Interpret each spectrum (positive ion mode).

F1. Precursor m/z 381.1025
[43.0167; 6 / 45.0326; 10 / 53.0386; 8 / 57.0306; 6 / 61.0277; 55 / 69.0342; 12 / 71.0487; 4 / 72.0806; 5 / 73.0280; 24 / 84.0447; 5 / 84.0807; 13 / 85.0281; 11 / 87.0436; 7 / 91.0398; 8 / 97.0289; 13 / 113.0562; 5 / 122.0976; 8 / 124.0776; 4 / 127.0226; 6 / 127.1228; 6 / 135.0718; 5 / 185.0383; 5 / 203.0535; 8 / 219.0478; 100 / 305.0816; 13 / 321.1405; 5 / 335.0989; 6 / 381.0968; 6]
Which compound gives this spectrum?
Precursor loses C6H10O5 to 219.0478. Fragments with one fitting formula: 127.1228 C7H15N2+, 87.0436 C4H7O2+, 85.0281 C4H5O2+, 84.0807 C5H10N+, 73.0280 C3H5O2+, 72.0806 C4H10N+, 61.0277 C2H5O2+, 53.0386 C4H5+. Retention time: 1106 s.

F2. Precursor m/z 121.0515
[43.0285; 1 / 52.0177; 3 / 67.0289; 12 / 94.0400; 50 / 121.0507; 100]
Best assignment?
Likely Purine, c1ncc2nc[nH]c2n1 (C5H4N4, [M+H]+). (p = 0.86). Retention time: 1003 s.
Peak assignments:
- 121.0507 precursor
- 94.0400 C4H4N3+ (loss of HCN)
- 67.0289 C3H3N2+ (loss of C2H2N2)
- 52.0177 C3H2N+ (loss of C2H3N3)
Chance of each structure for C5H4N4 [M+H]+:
- Purine, c1ncc2nc[nH]c2n1 0.86
- not listed 0.14

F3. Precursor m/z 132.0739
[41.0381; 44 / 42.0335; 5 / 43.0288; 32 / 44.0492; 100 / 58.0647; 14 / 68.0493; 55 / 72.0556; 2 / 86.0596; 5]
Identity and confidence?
Not annotated. Retention time: 986 s.

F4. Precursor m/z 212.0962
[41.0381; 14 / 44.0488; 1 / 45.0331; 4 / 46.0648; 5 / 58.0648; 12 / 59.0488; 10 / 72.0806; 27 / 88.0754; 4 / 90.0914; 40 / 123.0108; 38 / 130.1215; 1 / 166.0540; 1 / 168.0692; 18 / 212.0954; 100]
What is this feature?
Ion formula C7H18NO4S+; adduct and structure open. (p = 1.00). Retention time: 1009 s.
Peak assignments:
- 212.0954 precursor
- 168.0692 C5H14NO3S+ (loss of C2H4O)
- 123.0108 C3H7O3S+ (loss of C4H11NO)
- 90.0914 C4H12NO+
- 88.0754 C4H10NO+
- 72.0806 C4H10N+
- 59.0488 C3H7O+
- 58.0648 C3H8N+
- 46.0648 C2H8N+
- 45.0331 C2H5O+
- 41.0381 C3H5+
Chance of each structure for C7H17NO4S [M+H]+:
- C[N+](C)(CCO)CCCS(=O)(=O)[O-] 0.30
- not listed 0.70

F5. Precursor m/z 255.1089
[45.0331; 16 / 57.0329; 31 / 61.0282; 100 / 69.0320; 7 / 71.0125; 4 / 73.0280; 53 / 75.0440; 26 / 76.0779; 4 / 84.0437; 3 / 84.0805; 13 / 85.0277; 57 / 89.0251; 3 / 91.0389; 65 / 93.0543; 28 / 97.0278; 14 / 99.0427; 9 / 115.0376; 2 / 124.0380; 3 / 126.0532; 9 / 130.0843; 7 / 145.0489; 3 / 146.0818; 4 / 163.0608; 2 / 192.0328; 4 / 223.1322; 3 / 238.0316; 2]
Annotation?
Precursor loses C6H10O5 to 93.0543, C6H12O6 to 75.0440. Fragments with one fitting formula: 93.0543 C3H9O3+, 91.0389 C3H7O3+, 85.0277 C4H5O2+, 84.0805 C5H10N+, 75.0440 C3H7O2+, 73.0280 C3H5O2+, 61.0282 C2H5O2+, 57.0329 C3H5O+, 45.0331 C2H5O+. Retention time: 1095 s.

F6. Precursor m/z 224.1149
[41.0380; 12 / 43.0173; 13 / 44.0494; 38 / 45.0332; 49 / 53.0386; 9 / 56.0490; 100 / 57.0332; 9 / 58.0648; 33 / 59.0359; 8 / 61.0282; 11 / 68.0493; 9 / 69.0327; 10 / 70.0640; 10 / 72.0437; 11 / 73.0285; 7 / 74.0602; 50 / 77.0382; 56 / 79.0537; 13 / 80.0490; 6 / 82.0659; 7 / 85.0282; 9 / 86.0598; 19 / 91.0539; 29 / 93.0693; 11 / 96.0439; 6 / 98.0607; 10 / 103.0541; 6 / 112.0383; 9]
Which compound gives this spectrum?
Best ion formula, uncertain: C8H18NO6+. This scan alone may not settle the call. (p = 0.85). Retention time: 938 s.
Peak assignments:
- 112.0383 C5H6NO2+
- 98.0607 C5H8NO+
- 96.0439 C5H6NO+
- 93.0693 C7H9+
- 91.0539 C7H7+
- 86.0598 C4H8NO+
- 85.0282 C4H5O2+
- 80.0490 C5H6N+
- 79.0537 C6H7+
- 77.0382 C6H5+
- 74.0602 C3H8NO+
- 73.0285 C3H5O2+
- 72.0437 C3H6NO+
- 70.0640 C4H8N+
- 69.0327 C4H5O+
- 68.0493 C4H6N+
- 61.0282 C2H5O2+
- 58.0648 C3H8N+
- 57.0332 C3H5O+
- 56.0490 C3H6N+
- 53.0386 C4H5+
- 45.0332 C2H5O+
- 44.0494 C2H6N+
- 43.0173 C2H3O+
- 41.0380 C3H5+

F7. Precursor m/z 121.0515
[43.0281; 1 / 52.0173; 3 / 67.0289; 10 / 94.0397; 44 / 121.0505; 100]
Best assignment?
Likely Purine, c1ncc2nc[nH]c2n1 (C5H4N4, [M+H]+). (p = 0.86). Retention time: 1048 s.
Peak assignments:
- 121.0505 precursor
- 94.0397 C4H4N3+ (loss of HCN)
- 67.0289 C3H3N2+ (loss of C2H2N2)
- 52.0173 C3H2N+ (loss of C2H3N3)
Chance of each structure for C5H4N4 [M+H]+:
- Purine, c1ncc2nc[nH]c2n1 0.86
- not listed 0.14

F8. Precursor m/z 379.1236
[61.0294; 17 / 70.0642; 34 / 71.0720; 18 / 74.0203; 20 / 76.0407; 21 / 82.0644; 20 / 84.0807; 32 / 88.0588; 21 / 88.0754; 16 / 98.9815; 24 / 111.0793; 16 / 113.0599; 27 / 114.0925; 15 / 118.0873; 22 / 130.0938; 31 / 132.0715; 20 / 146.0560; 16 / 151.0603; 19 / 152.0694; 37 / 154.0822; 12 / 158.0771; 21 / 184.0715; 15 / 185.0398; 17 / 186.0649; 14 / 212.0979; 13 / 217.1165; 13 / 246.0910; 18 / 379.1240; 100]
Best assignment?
Fragments with one fitting formula: 113.0599 C6H9O2+, 88.0754 C4H10NO+, 84.0807 C5H10N+, 82.0644 C5H8N+. Often a marker: 84.0807 (lysine or pipecolate immonium); isomers are possible. Retention time: 1018 s.

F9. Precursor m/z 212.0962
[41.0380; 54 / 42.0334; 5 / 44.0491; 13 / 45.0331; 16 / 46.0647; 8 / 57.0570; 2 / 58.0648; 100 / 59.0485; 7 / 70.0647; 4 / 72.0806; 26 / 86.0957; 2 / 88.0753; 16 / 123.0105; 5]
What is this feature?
Likely C[N+](C)(CCO)CCCS(=O)(=O)[O-] (C7H18NO4S, [M]+). (p = 0.81). Retention time: 1072 s.
Peak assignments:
- 123.0105 C3H7O3S+ (loss of C4H11NO)
- 88.0753 C4H10NO+
- 72.0806 C4H10N+
- 70.0647 C4H8N+
- 59.0485 C3H7O+
- 58.0648 C3H8N+ dimethyliminium
- 46.0647 C2H8N+
- 45.0331 C2H5O+
- 44.0491 C2H6N+
- 42.0334 C2H4N+
- 41.0380 C3H5+
Chance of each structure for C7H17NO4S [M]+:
- C[N+](C)(CCO)CCCS(=O)(=O)[O-] 0.81
- not listed 0.19

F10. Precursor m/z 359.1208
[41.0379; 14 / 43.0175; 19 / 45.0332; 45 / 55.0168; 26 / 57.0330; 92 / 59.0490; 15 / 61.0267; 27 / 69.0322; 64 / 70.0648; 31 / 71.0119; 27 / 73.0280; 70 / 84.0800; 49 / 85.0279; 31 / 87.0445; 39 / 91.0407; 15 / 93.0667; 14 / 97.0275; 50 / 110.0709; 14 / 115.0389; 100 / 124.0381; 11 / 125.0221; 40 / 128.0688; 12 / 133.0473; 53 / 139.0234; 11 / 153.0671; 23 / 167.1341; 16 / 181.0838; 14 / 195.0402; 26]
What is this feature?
Fragments with one fitting formula: 115.0389 C5H7O3+, 110.0709 C5H8N3+, 85.0279 C4H5O2+, 84.0800 C5H10N+, 73.0280 C3H5O2+, 70.0648 C4H8N+, 59.0490 C3H7O+, 57.0330 C3H5O+, 45.0332 C2H5O+, 43.0175 C2H3O+, 41.0379 C3H5+. Often a marker: 84.0800 (lysine or pipecolate immonium), 70.0648 (proline immonium); isomers are possible. Retention time: 1102 s.

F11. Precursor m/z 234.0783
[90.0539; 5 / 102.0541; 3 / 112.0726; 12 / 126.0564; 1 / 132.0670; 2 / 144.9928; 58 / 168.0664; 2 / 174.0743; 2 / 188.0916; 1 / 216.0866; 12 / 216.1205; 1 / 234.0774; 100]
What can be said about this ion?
Ion C7H17NNaO4S+, likely [M+Na]+ of C7H17NO4S; structure open. This scan alone may not settle the call. (p = 0.73). Retention time: 1064 s.
Peak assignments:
- 234.0774 precursor
- 144.9928 C3H6NaO3S+ (loss of C4H11NO)
- 112.0726 C4H11NNaO+
- 102.0541 C4H8NO2+
- 90.0539 C3H8NO2+
Chance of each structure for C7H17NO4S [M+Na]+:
- C[N+](C)(CCO)CCCS(=O)(=O)[O-] 0.19
- not listed 0.81

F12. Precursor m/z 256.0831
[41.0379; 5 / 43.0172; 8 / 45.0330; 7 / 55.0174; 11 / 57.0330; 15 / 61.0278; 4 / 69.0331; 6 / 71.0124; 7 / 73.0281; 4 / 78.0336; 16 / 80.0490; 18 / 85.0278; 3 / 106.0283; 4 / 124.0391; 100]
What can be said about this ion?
Likely ribosylnicotinic acid, O=C([O-])c1ccc[n+](C2OC(CO)C(O)C2O)c1 (C11H14NO6, [M]+). (p = 0.79). Retention time: 909 s.
Peak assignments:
- 124.0391 C6H6NO2+ (piece *[n+]1cccc(C(=O)[O-])c1)
- 106.0283 C6H4NO+
- 80.0490 C5H6N+
- 78.0336 C5H4N+
- 71.0124 C3H3O2+
- 69.0331 C4H5O+
- 61.0278 C2H5O2+
- 57.0330 C3H5O+
- 55.0174 C3H3O+
- 45.0330 C2H5O+
- 43.0172 C2H3O+
- 41.0379 C3H5+
Chance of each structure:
- ribosylnicotinic acid, O=C([O-])c1ccc[n+](C2OC(CO)C(O)C2O)c1 as [M]+ 0.79
- O=C([O-])c1ccc[n+](C2OCC(O)C(O)C2O)c1 as [M+H]+ 0.04
- not listed 0.17

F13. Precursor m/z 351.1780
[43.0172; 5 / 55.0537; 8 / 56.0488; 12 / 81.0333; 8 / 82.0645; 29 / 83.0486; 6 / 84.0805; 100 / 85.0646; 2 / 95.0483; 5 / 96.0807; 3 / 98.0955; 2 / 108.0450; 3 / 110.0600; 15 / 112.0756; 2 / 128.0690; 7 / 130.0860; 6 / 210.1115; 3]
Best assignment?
Ion C14H27N2O8+, likely [M+H]+ of C14H26N2O8; structure open. (p = 0.77). Retention time: 1058 s.
Peak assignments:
- 130.0860 C6H12NO2+
- 110.0600 C6H8NO+
- 95.0483 C6H7O+
- 84.0805 C5H10N+
- 83.0486 C5H7O+
- 82.0645 C5H8N+
- 81.0333 C5H5O+
- 56.0488 C3H6N+
- 55.0537 C4H7+
- 43.0172 C2H3O+

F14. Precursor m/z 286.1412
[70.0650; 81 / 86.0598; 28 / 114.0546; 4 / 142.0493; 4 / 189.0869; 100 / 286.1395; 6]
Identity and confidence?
[M+H]+ of C12H19N3O5; probably O=C(O)CNC(=O)C1CC(O)CN1C(=O)C1CCCN1 or a near isomer. Likely class: Carboxylic acids and derivatives. (p = 0.71). Retention time: 942 s.
Peak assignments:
- 286.1395 precursor
- 189.0869 C7H13N2O4+ (loss of C5H7NO)
- 142.0493 C6H8NO3+
- 114.0546 C5H8NO2+
- 86.0598 C4H8NO+
- 70.0650 C4H8N+
Chance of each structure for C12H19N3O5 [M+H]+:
- O=C(O)CNC(=O)C1CC(O)CN1C(=O)C1CCCN1 0.71
- not listed 0.29

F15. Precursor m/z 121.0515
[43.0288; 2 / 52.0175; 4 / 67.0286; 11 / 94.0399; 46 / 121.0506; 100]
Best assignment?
Likely Purine, c1ncc2nc[nH]c2n1 (C5H4N4, [M+H]+). (p = 0.86). Retention time: 867 s.
Peak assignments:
- 121.0506 precursor
- 94.0399 C4H4N3+ (loss of HCN)
- 67.0286 C3H3N2+ (loss of C2H2N2)
- 52.0175 C3H2N+ (loss of C2H3N3)
Chance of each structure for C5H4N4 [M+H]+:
- Purine, c1ncc2nc[nH]c2n1 0.86
- not listed 0.14

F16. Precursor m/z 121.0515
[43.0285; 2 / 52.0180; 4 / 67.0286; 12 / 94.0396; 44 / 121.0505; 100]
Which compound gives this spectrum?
Likely Purine, c1ncc2nc[nH]c2n1 (C5H4N4, [M+H]+). (p = 0.86). Retention time: 900 s.
Peak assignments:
- 121.0505 precursor
- 94.0396 C4H4N3+ (loss of HCN)
- 67.0286 C3H3N2+ (loss of C2H2N2)
- 52.0180 C3H2N+ (loss of C2H3N3)
Chance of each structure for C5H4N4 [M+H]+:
- Purine, c1ncc2nc[nH]c2n1 0.86
- not listed 0.14

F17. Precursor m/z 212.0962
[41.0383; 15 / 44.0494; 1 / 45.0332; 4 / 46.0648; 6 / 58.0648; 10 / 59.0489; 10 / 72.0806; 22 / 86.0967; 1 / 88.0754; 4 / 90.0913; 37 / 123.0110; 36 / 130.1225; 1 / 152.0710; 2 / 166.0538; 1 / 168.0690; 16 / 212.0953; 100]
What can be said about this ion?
Ion formula C7H18NO4S+; adduct and structure open. (p = 1.00). Retention time: 885 s.
Peak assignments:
- 212.0953 precursor
- 168.0690 C5H14NO3S+ (loss of C2H4O)
- 123.0110 C3H7O3S+ (loss of C4H11NO)
- 90.0913 C4H12NO+
- 88.0754 C4H10NO+
- 72.0806 C4H10N+
- 59.0489 C3H7O+
- 58.0648 C3H8N+
- 46.0648 C2H8N+
- 45.0332 C2H5O+
- 41.0383 C3H5+
Chance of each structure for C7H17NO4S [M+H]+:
- C[N+](C)(CCO)CCCS(=O)(=O)[O-] 0.30
- not listed 0.70

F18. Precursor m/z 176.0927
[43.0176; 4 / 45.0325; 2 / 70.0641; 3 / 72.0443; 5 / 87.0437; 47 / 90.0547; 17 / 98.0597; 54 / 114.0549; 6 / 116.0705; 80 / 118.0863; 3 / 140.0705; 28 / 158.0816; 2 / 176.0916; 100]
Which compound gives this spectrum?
Likely Spermidic acid, O=C(O)CCCNCCC(=O)O (C7H13NO4, [M+H]+). (p = 0.71). Retention time: 930 s.
Peak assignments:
- 176.0916 precursor
- 140.0705 C7H10NO2+ (loss of 2 H2O)
- 116.0705 C5H10NO2+ (loss of C2H4O2)
- 114.0549 C5H8NO2+ (loss of C2H6O2)
- 98.0597 C5H8NO+ (loss of C2H6O3)
- 90.0547 C3H8NO2+ (loss of C4H6O2)
- 87.0437 C4H7O2+ (piece *CCCC(=O)O)
- 72.0443 C3H6NO+
- 43.0176 C2H3O+
Chance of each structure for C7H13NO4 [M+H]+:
- Spermidic acid, O=C(O)CCCNCCC(=O)O 0.71
- not listed 0.29

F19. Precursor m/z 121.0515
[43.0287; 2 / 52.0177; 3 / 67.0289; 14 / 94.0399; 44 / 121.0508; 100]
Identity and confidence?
Likely Purine, c1ncc2nc[nH]c2n1 (C5H4N4, [M+H]+). (p = 0.86). Retention time: 964 s.
Peak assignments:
- 121.0508 precursor
- 94.0399 C4H4N3+ (loss of HCN)
- 67.0289 C3H3N2+ (loss of C2H2N2)
- 52.0177 C3H2N+ (loss of C2H3N3)
Chance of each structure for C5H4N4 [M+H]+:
- Purine, c1ncc2nc[nH]c2n1 0.86
- not listed 0.14

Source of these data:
Sample origin: Mus musculus
Instrument: Agilent 6545 series quadrupole
Preparation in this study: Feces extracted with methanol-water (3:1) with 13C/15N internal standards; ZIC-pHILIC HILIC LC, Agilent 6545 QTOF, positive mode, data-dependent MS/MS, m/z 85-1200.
Strain: C57BL/6
Time: day 9
Mouse group: B
Material: feces
Data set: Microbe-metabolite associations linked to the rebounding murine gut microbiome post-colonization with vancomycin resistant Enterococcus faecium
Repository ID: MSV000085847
